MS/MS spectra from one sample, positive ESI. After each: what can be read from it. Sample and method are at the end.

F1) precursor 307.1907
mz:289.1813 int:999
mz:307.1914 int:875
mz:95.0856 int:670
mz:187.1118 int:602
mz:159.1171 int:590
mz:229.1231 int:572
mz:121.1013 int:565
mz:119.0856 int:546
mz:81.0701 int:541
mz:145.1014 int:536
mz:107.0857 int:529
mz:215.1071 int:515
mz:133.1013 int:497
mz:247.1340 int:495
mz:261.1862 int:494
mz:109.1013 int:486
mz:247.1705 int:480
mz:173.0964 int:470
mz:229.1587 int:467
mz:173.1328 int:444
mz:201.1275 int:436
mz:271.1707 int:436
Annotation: The ion is C18H27O4+. tR 9.1 min.

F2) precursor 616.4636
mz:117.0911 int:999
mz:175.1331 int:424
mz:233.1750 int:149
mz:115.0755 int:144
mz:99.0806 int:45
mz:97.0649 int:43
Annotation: Likely PPG (10), CC(O)COC(C)COC(C)COC(C)COC(C)COC(C)COC(C)COC(C)COC(C)COC(C)CO or a close isomer (C30H62O11, [M+NH4]+). Likely class: Organooxygen compounds. tR 9.2 min.
Possible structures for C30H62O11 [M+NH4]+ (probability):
PPG (10), CC(O)COC(C)COC(C)COC(C)COC(C)COC(C)COC(C)COC(C)COC(C)COC(C)CO 0.22
not listed 0.78

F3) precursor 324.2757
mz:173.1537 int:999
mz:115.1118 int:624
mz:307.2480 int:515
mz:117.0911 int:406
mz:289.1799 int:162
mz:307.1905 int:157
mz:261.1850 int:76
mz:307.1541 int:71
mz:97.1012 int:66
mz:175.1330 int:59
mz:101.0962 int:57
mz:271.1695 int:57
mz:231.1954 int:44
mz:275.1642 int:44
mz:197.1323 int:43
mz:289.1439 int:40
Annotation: By mass alone: 117.0911 C6H13O2+, 115.1118 C7H15O+, 101.0962 C6H13O+, 97.1012 C7H13+. tR 9.2 min.

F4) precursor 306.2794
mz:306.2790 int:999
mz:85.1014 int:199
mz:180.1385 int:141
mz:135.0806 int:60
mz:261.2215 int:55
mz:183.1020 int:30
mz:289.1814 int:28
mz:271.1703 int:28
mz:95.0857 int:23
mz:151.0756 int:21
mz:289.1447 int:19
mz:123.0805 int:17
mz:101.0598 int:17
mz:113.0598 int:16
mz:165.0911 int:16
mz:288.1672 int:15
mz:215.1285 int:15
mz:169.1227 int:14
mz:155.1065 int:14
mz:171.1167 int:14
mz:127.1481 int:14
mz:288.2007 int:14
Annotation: The ion is C20H36NO+. This scan alone may not settle the call. tR 9.2 min.

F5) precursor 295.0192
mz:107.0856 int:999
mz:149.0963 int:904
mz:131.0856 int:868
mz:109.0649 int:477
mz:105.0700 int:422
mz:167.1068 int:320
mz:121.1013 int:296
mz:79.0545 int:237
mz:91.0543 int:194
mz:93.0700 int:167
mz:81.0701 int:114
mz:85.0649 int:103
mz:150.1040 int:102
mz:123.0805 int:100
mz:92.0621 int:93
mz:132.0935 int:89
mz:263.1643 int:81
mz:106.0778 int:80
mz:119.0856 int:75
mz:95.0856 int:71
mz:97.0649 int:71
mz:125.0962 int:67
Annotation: By mass alone: 93.0700 C7H9+, 91.0543 C7H7+, 85.0649 C5H9O+, 81.0701 C6H9+, 79.0545 C6H7+. Often a marker: 91.0543 (benzyl or tropylium); isomers are possible. tR 9.3 min.

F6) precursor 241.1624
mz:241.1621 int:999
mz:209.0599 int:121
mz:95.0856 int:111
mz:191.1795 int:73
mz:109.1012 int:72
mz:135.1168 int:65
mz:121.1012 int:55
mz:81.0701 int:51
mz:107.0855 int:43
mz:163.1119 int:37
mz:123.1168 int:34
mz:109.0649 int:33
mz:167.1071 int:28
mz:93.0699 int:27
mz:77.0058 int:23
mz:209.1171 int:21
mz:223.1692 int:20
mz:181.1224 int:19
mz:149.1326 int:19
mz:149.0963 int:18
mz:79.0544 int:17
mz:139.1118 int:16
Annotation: C14H25OS+; most likely C14H24OS as [M+H]+. No structure assigned. This scan alone may not settle the call. tR 9.3 min.

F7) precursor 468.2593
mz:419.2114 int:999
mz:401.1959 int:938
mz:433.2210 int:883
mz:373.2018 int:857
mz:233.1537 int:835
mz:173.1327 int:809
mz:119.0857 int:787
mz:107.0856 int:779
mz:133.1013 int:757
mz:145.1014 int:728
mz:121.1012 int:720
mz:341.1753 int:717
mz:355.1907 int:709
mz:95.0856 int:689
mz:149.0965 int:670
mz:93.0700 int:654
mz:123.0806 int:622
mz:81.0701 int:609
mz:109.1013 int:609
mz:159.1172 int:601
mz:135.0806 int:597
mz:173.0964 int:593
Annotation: C24H38NO8+; most likely C24H34O8 as [M+NH4]+. No structure assigned. tR 9.3 min.

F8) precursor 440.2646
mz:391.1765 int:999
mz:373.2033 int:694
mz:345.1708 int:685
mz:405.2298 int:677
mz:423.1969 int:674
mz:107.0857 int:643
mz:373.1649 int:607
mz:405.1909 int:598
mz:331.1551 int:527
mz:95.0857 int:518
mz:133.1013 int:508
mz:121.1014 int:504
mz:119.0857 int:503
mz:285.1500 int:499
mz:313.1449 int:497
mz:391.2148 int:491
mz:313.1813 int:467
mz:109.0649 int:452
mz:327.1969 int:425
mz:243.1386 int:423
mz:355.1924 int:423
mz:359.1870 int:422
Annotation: The ion is C23H38NO7+. tR 9.3 min.

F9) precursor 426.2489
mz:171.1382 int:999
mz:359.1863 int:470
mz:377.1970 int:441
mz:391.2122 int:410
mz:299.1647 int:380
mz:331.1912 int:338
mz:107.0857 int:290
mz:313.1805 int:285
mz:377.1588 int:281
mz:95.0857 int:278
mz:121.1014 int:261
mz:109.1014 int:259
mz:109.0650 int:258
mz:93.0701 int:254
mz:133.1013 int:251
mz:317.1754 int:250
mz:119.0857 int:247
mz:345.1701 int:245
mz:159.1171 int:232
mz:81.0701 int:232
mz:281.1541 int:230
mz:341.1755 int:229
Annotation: C22H36NO7+; most likely C22H32O7 as [M+NH4]+. No structure assigned. tR 9.4 min.

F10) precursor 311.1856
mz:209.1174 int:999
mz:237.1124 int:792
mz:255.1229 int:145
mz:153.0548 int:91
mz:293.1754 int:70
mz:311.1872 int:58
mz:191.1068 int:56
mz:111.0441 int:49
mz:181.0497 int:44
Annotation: C17H27O5+; most likely C17H26O5 as [M+H]+. No structure assigned. tR 9.4 min.

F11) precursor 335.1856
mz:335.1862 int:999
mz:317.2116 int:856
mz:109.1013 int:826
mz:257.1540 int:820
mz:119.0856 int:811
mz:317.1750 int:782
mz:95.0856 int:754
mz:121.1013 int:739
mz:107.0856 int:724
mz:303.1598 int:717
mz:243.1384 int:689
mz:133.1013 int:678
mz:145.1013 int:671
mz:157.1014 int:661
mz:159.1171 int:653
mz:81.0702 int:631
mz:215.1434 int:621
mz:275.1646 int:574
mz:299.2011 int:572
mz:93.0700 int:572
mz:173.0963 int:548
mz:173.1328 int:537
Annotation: The ion is C19H27O5+. tR 9.4 min.

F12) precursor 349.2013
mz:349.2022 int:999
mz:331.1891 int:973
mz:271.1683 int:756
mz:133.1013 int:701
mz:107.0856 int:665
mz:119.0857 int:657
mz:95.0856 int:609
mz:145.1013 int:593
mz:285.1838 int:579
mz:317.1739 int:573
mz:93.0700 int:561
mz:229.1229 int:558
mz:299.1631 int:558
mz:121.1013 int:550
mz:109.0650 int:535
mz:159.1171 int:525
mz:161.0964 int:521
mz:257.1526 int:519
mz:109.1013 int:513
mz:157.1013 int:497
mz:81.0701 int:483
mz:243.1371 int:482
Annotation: C20H29O5+; most likely C20H28O5 as [M+H]+. No structure assigned. tR 9.5 min.

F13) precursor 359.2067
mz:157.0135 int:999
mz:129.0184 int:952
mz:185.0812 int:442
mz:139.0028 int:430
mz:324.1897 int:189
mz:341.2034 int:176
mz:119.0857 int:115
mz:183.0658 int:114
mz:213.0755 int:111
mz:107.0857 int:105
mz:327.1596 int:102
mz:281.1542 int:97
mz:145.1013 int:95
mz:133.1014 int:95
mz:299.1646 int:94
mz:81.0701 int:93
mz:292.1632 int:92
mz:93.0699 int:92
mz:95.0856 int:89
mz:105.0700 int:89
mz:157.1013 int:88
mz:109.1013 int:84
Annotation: C18H31O7+; most likely C18H30O7 as [M+H]+. No structure assigned. Likely class: Carboxylic acids and derivatives. tR 9.5 min.

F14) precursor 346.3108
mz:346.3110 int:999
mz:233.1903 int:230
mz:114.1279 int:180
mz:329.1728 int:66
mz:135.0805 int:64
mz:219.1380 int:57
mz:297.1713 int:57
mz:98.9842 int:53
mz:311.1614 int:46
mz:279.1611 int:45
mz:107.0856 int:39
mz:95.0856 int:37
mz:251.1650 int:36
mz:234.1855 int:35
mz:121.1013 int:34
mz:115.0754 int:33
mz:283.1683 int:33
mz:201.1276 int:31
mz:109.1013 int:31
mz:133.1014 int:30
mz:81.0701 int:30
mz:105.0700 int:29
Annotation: Ion formula probably C23H40NO+. tR 9.5 min.
Possible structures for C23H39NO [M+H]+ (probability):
CCNC(C)C1CCC2C3CC=C4CC(O)CCC4(C)C3CCC12C 0.09
CC1OCC23CCC4C(CCC5CC(N(C)C)CCC54C)C2CCC13 0.04
CC(CCN)C1CCC2C3CC=C4CC(O)CCC4(C)C3CCC12C 0.04
Irehine, CC(C1CCC2C3CC=C4CC(O)CCC4(C)C3CCC21C)N(C)C 0.04
not listed 0.79

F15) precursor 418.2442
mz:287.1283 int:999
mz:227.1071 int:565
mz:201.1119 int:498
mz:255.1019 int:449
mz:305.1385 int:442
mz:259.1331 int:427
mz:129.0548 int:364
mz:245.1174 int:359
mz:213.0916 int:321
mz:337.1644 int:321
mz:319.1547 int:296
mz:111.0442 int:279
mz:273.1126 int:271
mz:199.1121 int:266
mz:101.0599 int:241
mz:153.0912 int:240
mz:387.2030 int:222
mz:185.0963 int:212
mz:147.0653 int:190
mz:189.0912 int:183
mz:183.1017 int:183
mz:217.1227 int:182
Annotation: Tentatively (AA-BD)2 cylic, O=C1CCCCC(=O)OCCCCOC(=O)CCCCC(=O)OCCCCO1 (C20H32O8, [M+NH4]+). This scan alone may not settle the call. tR 9.6 min.
Possible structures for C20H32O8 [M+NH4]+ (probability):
(AA-BD)2 cylic, O=C1CCCCC(=O)OCCCCOC(=O)CCCCC(=O)OCCCCO1 0.69
not listed 0.31

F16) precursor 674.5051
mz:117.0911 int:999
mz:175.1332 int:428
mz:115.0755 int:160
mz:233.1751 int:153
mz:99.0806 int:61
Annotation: Tentatively PPG (11), CC(O)COC(C)COC(C)COC(C)COC(C)COC(C)COC(C)COC(C)COC(C)COC(C)COC(C)CO (C33H68O12, [M+NH4]+). Likely class: Organooxygen compounds. tR 9.6 min.
Possible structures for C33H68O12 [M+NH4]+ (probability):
PPG (11), CC(O)COC(C)COC(C)COC(C)COC(C)COC(C)COC(C)COC(C)COC(C)COC(C)COC(C)CO 0.68
not listed 0.32

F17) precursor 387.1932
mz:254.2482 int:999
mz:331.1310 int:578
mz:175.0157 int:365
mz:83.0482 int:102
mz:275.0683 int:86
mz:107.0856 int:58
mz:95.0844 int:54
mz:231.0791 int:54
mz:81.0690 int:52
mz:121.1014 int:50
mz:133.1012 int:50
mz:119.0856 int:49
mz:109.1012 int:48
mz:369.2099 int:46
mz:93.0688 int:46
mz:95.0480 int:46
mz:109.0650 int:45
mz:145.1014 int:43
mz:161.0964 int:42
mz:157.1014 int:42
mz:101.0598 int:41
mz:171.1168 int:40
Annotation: Ion formula probably C21H27N2O5+. Much of the strong signal is not assigned to this ion. tR 9.7 min.

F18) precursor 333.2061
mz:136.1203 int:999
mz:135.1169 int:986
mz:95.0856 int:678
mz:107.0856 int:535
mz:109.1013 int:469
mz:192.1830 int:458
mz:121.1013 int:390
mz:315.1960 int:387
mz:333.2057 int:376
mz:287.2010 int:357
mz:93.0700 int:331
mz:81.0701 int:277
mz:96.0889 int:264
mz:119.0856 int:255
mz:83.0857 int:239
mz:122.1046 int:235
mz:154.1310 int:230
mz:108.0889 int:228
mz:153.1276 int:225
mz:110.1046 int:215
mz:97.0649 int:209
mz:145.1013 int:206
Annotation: C20H29O4+; most likely C20H28O4 as [M+H]+. No structure assigned. tR 9.7 min.

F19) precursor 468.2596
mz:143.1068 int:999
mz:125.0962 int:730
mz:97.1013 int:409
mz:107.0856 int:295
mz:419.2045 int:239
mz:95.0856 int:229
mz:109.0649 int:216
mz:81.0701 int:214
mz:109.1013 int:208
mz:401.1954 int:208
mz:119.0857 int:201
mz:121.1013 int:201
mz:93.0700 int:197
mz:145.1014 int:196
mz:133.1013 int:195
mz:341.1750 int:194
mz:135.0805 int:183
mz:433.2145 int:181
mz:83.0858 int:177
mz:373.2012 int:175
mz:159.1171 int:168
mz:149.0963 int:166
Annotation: Ion formula probably C24H38NO8+. tR 9.7 min.

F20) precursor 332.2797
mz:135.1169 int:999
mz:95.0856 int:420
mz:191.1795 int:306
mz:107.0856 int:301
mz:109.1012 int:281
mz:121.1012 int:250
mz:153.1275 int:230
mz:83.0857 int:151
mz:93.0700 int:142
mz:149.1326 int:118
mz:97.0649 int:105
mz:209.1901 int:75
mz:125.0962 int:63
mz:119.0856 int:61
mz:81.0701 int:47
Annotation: C18H38NO4+; most likely C18H34O4 as [M+NH4]+. No structure assigned. tR 9.7 min.
Possible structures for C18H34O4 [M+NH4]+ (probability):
CC(C)CC(C)(C#CC(C)(CC(C)C)OCCO)OCCO 0.29
not listed 0.71

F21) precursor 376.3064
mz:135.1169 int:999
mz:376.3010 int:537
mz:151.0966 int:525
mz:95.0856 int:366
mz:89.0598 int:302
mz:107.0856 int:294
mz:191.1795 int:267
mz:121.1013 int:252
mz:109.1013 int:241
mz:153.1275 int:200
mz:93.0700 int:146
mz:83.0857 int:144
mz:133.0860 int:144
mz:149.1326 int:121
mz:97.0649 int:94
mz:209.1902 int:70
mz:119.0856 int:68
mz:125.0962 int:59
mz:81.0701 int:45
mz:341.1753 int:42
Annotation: Ranked ion formulas (unconfirmed): C20H42NO5+ (score 0.77, explains 95%). By mass alone: 153.1275 C10H17O+, 151.0966 C6H15O4+, 135.1169 C10H15+, 121.1013 C9H13+, 109.1013 C8H13+, 107.0856 C8H11+, 95.0856 C7H11+, 89.0598 C4H9O2+. Often a marker: 89.0598 (polyethylene glycol unit); isomers are possible. tR 9.8 min.

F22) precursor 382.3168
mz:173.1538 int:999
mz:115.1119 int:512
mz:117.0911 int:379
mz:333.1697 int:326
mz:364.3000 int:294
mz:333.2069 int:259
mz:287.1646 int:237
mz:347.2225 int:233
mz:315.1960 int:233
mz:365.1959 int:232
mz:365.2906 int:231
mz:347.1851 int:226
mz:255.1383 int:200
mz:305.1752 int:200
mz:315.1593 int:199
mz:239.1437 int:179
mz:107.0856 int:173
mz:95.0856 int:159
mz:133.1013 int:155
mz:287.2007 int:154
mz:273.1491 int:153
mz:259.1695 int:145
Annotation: The ion is C19H44NO6+. This scan alone may not settle the call. tR 9.8 min.

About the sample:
Source given for the study: environmental samples
Acquired on: Q Exactive
Study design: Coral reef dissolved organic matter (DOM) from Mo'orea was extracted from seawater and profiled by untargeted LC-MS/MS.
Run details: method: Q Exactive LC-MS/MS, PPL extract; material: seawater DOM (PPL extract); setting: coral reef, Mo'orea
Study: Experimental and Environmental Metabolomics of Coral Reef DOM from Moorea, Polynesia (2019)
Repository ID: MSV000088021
